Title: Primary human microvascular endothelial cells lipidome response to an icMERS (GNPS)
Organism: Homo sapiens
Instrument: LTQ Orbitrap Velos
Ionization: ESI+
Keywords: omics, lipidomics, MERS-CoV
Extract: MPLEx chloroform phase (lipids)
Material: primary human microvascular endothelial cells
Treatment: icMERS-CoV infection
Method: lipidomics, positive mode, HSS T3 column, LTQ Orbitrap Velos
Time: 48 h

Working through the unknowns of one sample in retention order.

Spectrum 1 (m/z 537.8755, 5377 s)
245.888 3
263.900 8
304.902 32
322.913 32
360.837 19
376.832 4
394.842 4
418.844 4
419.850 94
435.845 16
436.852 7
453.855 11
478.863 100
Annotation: Reads as inorganic or metal-containing ion.

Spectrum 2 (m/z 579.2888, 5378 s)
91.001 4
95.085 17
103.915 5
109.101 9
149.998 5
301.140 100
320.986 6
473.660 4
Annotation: Tentative composition C32H44NaO8+.
Peaks: 301.140 = C16H22NaO4+; 109.101 = C8H13+; 95.085 = C7H11+

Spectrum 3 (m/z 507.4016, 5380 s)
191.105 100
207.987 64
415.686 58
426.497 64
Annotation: Tentative composition C31H55O5+.

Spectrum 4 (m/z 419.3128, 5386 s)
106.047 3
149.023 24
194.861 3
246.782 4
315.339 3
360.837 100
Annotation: Tentative composition C26H43O4+. This scan alone may not settle the call. Some main peaks are unassigned, so the spectrum may be mixed.

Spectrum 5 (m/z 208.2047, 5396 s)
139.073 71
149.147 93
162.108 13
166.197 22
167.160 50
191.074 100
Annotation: Tentative composition C14H26N+. Some main peaks are unassigned, so the spectrum may be mixed.

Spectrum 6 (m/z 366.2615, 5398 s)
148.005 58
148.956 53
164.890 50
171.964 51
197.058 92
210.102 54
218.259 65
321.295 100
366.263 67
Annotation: Tentative composition C21H36NO4+. This scan alone may not settle the call. Some main peaks are unassigned, so the spectrum may be mixed.
